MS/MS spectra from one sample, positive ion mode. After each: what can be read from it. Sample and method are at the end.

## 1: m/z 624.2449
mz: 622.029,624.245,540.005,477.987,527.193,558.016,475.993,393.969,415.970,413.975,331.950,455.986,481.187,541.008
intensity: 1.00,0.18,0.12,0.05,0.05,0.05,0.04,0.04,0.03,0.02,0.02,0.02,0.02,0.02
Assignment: The ion is C29H39N5NaO7S+. Another ion of the same compound would help confirm this. Much of the strong signal is not assigned to this ion. RT = 305 s

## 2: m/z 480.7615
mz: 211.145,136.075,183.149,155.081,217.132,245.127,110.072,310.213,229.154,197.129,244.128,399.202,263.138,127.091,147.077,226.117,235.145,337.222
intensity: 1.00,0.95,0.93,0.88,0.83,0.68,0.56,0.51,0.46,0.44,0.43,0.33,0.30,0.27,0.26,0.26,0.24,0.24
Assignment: No annotation. RT = 305 s

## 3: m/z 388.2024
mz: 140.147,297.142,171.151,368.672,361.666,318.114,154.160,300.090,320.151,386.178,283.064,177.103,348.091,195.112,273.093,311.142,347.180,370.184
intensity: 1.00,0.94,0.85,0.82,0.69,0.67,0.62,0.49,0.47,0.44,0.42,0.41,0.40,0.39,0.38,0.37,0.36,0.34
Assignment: Neutral losses: C3H9NO2 to 297.142. Fragments with one fitting formula: 154.160 C10H20N+. RT = 311 s

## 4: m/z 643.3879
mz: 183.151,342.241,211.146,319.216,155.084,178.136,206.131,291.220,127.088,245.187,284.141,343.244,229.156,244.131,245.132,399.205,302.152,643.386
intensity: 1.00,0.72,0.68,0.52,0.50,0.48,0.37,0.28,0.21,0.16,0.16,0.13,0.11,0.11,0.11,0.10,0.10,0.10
annotation: C10H19N2O+,-,C11H19N2O2+,-,C7H11N2O2+,-,-,-,C6H11N2O+,C12H25N2O3+,-,-,C11H21N2O3+,-,-,C21H27N4O4+,-,C33H51N6O7+ (precursor)
Assignment: [M+H]+ of C33H50N6O7; a weak lead is CCC(C)C(NC(=O)C1CCCN1C(=O)C(Cc1ccccc1)NC(=O)C1CCCN1C(=O)CN)C(=O)NC(CC(C)C)C(=O)O or something close to it. Likely class: Polypeptides. (p = 0.51). RT = 314 s.
Chance of each structure for C33H50N6O7 [M+H]+: CCC(C)C(NC(=O)C(NC(=O)C1CCCN1C(=O)C(Cc1ccccc1)NC(=O)C1CCCN1C(=O)CN)C(C)CC)C(=O)O (0.09) | CCC(C)C(NC(=O)C1CCCN1C(=O)C(Cc1ccccc1)NC(=O)C1CCCN1C(=O)CN)C(=O)NC(CC(C)C)C(=O)O (0.03) | not listed (0.88)

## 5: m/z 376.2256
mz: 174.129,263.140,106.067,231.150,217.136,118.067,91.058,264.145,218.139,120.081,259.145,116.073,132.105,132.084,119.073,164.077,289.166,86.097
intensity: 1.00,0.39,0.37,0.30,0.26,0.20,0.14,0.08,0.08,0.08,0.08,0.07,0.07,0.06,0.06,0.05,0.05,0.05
annotation: C12H16N+,C14H19N2O3+,-,C14H19N2O+,C13H17N2O+,C8H8N+,-,-,-,C8H10N+,C15H19N2O2+,C5H10NO2+,-,-,-,-,-,C5H12N+
Assignment: Best ion formula, uncertain: C20H30N3O4+. A better scan would help confirm this. (p = 0.85). RT = 315 s

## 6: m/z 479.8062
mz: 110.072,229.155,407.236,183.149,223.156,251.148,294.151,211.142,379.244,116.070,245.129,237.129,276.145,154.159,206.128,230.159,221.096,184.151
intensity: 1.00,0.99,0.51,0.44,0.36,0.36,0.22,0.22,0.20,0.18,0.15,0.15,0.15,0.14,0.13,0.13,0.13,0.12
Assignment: Fragments with one fitting formula: 154.159 C10H20N+, 116.070 C5H10NO2+. RT = 319 s

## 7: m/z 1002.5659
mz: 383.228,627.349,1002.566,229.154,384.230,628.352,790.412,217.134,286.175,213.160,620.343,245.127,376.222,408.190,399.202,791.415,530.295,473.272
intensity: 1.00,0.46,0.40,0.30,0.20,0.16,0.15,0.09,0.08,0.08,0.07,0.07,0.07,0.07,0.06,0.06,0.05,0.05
annotation: -,-,C52H76N9O11+ (precursor),-,-,-,-,C13H17N2O+,-,-,-,-,-,-,-,-,-,-
Assignment: Ion C52H76N9O11+, likely [M+H]+ of C52H75N9O11; structure open. (p = 0.88). RT = 322 s

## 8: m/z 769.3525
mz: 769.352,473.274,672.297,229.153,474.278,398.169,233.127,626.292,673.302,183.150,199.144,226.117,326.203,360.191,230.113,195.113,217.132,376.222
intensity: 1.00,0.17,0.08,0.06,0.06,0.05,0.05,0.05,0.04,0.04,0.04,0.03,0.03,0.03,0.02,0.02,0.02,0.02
annotation: C39H50N6NaO9+ (precursor),-,-,-,-,-,-,-,-,C10H19N2O+,-,-,-,-,-,-,-,-
Assignment: Ion C39H50N6NaO9+, likely [M+Na]+ of C39H50N6O9; structure open. Another ion of the same compound would help confirm this. (p = 0.85). RT = 324 s

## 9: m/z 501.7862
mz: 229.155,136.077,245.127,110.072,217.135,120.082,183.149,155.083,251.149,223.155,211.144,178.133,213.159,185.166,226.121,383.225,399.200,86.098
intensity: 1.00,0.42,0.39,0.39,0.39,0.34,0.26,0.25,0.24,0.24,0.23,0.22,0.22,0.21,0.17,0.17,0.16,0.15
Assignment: Fragments with one fitting formula: 86.098 C5H12N+. Often a marker: 86.098 (leucine or isoleucine immonium); isomers are possible. RT = 324 s

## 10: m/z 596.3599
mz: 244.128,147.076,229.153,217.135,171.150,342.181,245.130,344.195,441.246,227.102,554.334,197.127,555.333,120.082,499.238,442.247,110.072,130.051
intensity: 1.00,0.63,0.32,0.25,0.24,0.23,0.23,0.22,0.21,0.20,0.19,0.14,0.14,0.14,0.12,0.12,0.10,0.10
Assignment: Not annotated. RT = 325 s

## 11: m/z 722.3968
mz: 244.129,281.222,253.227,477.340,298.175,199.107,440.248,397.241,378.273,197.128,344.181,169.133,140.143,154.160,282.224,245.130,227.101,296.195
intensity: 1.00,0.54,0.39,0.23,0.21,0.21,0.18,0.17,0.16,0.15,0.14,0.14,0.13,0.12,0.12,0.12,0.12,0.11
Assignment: Fragments with one fitting formula: 154.160 C10H20N+, 140.143 C9H18N+. RT = 329 s

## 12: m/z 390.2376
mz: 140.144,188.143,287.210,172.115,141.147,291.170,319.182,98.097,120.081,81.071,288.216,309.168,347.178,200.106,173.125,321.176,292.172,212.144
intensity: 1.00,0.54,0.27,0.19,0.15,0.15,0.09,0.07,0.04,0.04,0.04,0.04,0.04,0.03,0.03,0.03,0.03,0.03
annotation: C9H18N+,C13H18N+,-,-,-,C16H23N2O3+,C21H23N2O+,C6H12N+,C8H10N+,C6H9+,-,-,-,-,-,-,-,-
Assignment: Best ion formula, uncertain: C21H32N3O4+. A better scan would help confirm this. (p = 0.72). RT = 330 s

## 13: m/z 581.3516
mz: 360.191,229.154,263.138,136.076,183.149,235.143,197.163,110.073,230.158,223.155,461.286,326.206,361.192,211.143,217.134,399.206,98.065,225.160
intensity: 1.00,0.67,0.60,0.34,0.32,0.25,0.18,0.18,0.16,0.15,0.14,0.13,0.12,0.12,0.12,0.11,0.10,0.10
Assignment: Not annotated. RT = 332 s

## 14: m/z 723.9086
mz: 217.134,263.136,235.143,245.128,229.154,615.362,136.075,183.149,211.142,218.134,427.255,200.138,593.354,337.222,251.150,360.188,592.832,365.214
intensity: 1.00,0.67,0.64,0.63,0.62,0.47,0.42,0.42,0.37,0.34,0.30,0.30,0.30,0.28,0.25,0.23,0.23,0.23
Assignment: Unassigned. RT = 335 s

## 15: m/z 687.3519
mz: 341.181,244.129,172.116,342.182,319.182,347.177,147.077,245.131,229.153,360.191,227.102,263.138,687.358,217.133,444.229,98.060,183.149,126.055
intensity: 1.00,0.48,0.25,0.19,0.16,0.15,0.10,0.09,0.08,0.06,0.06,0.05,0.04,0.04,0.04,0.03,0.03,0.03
annotation: -,C10H18N3O4+,C9H18NS+,-,-,-,C5H11N2O3+,-,-,-,-,-,C34H51N6O7S+ (precursor),C13H17N2O+,-,-,-,-
Assignment: Best ion formula, uncertain: C34H51N6O7S+. (p = 0.61). RT = 335 s

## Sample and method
Organism or sample type: Staphylococcus aureus
Mass spectrometer: maxis
Preparation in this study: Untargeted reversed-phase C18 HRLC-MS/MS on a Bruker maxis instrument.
Study design: Untargeted metabolomics of two growth media, cation-adjusted Mueller-Hinton broth and RPMI, each with or without Staphylococcus aureus. The design compares culture against medium-only controls in each medium.
This injection: medium: CA-MHB
Data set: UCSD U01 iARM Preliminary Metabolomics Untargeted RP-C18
